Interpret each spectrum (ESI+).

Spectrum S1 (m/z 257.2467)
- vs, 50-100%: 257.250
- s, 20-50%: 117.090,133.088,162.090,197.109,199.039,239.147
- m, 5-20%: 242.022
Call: Tentative composition C16H33O2+. A better scan would help confirm this. Some main peaks are unassigned, so the spectrum may be mixed. Retention 2.7 min.

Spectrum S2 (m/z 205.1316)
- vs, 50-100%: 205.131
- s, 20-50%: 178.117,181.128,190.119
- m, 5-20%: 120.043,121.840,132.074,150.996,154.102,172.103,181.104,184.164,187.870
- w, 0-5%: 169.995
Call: Tentative composition C10H18N2NaO+. A better scan would help confirm this. Retention 3.4 min.

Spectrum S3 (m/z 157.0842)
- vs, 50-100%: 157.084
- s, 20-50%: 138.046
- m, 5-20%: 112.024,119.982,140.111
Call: Tentative composition C6H14NaO3+. This ion alone may not settle the call. Retention 3.1 min.

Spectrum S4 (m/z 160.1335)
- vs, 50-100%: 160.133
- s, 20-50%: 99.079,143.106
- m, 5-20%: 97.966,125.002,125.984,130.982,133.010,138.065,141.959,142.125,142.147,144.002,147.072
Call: The ion is C8H18NO2+. Retention 2.6 min.

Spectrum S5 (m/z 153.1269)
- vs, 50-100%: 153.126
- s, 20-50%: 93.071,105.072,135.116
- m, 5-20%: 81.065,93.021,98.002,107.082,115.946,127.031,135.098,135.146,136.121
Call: Likely formula C10H16O ([M+H]+, ion C10H17O+). Retention 3.7 min.

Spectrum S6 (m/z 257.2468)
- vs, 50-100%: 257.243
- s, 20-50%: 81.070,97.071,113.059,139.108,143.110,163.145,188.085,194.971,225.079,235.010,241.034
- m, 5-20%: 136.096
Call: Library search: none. No confident formula. Retention 3.2 min.

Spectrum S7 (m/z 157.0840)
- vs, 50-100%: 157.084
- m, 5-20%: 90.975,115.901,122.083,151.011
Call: Tentative composition C6H14NaO3+. This ion alone may not settle the call. Retention 3.3 min.

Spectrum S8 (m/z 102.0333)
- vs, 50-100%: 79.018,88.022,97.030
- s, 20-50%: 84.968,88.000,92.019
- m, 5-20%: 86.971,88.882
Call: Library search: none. No confident formula. Retention 4.1 min.

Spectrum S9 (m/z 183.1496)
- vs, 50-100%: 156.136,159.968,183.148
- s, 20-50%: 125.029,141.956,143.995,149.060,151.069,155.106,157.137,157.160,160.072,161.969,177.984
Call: The ion is C10H19N2O+. A better scan would help confirm this. Some main peaks are unassigned, so the spectrum may be mixed. Retention 4.0 min.

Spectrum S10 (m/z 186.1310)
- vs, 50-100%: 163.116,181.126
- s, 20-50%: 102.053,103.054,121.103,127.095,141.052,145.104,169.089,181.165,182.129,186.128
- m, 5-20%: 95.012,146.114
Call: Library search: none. No confident formula. Retention 4.1 min.

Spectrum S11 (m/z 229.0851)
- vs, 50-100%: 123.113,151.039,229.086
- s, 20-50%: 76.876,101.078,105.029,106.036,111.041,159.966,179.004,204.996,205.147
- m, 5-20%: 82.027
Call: The ion is C14H13O3+. A better scan would help confirm this. Some main peaks are unassigned, so the spectrum may be mixed. Retention 3.6 min.

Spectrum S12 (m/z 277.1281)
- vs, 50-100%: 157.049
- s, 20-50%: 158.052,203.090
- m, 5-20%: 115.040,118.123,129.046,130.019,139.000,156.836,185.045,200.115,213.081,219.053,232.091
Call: [M+H]+ of C12H20O7; best candidate, uncertain: Triethyl citrate, CCOC(=O)CC(O)(CC(=O)OCC)C(=O)OCC. Likely class: Carboxylic acids and derivatives. (p = 0.62). Retention 3.9 min.
Structure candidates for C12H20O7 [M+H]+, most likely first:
62% Triethyl citrate, CCOC(=O)CC(O)(CC(=O)OCC)C(=O)OCC
38% other
Peaks:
115.040: C5H7O3+
157.049: C7H9O4+
203.090: C9H15O5+

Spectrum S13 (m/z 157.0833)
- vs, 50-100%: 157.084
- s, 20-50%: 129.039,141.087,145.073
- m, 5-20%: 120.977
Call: Tentative composition C6H14NaO3+. This ion alone may not settle the call. Retention 3.3 min.

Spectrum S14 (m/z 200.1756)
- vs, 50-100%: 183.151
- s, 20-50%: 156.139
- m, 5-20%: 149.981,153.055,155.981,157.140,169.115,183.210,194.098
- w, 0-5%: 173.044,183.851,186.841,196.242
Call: Tentative composition C10H22N3O+. This ion alone may not settle the call. (p = 0.85). Retention 3.4 min.
Peaks:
156.139: C9H18NO+
183.151: C10H19N2O+

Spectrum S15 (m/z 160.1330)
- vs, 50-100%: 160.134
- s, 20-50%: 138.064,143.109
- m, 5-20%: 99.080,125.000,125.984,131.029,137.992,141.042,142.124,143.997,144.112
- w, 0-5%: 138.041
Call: Tentative composition C8H18NO2+. Retention 2.6 min.

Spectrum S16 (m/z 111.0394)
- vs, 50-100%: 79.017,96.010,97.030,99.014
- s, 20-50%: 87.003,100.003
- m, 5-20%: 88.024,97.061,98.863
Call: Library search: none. No confident formula. Retention 4.0 min.

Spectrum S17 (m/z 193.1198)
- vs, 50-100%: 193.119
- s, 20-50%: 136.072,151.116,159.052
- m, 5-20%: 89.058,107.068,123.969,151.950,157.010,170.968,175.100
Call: Tentative composition C10H18NaO2+. This ion alone may not settle the call. Some main peaks are unassigned, so the spectrum may be mixed. Retention 3.7 min.

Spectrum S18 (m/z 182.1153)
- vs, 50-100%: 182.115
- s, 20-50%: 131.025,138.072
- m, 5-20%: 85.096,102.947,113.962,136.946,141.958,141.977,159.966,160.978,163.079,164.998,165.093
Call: The ion is C8H17NNaO2+. This ion alone may not settle the call. Some main peaks are unassigned, so the spectrum may be mixed. Retention 2.6 min.

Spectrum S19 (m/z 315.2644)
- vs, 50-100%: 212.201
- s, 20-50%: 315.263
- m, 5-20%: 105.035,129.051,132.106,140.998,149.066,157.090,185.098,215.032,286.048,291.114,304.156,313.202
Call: The ion is C17H35N2O3+. A better scan would help confirm this. (p = 0.97). Retention 4.2 min.
Structure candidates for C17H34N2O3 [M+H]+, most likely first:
48% 2-[3-(decanoylamino)propyl-dimethylazaniumyl]acetate, CCCCCCCCCC(=O)NCCC[N+](C)(C)CC(=O)[O-]
52% other
Peaks:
212.201: C13H26NO+
315.263: precursor

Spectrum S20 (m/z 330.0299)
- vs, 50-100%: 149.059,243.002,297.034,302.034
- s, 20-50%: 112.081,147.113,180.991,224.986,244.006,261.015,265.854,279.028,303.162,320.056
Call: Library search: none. No confident formula. Neutral losses: CO to 302.034. Retention 2.5 min.

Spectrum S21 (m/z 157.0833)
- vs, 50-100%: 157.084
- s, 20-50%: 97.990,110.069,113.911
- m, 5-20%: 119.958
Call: Tentative composition C6H14NaO3+. This ion alone may not settle the call. Retention 4.0 min.

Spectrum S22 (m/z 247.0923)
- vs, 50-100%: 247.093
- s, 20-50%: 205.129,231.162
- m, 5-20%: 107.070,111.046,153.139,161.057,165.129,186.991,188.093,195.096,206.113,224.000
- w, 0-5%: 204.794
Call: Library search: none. No confident formula. By mass alone: 107.070 C4H11O3+. Retention 3.4 min.

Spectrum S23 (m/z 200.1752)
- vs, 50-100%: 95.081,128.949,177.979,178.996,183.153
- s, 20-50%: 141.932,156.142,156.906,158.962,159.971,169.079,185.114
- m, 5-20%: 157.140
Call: The ion is C10H22N3O+. A better scan would help confirm this. Some main peaks are unassigned, so the spectrum may be mixed. Retention 3.5 min.

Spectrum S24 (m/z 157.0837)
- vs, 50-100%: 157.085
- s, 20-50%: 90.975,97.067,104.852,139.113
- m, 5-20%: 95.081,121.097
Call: Tentative composition C6H14NaO3+. This ion alone may not settle the call. Some main peaks are unassigned, so the spectrum may be mixed. Retention 4.1 min.

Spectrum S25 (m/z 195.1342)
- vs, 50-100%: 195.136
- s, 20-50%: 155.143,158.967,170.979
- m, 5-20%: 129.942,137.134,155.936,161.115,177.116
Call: The ion is C10H20NaO2+. This ion alone may not settle the call. Retention 3.8 min.

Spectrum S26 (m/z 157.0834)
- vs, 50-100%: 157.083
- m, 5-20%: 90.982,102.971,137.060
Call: The ion is C6H14NaO3+. This ion alone may not settle the call. Retention 3.2 min.

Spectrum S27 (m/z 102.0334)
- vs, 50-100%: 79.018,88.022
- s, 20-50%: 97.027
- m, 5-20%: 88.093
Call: Tentative composition C7H4N+. This ion alone may not settle the call. Some main peaks are unassigned, so the spectrum may be mixed. Retention 3.9 min.

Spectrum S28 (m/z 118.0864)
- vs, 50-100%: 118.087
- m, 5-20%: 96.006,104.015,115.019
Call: Tentative composition C5H12NO2+. Retention 3.5 min.

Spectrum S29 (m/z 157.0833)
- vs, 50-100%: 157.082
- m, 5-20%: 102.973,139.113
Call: Tentative composition C6H14NaO3+. This ion alone may not settle the call. Retention 3.4 min.

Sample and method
Study organism: Homo sapiens
Mass spectrometer: maXis
Study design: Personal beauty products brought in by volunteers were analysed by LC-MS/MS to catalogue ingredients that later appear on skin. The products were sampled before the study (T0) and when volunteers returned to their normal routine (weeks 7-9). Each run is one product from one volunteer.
Method: UPLC-Q-TOF maXis positive mode
Material: personal beauty product
Data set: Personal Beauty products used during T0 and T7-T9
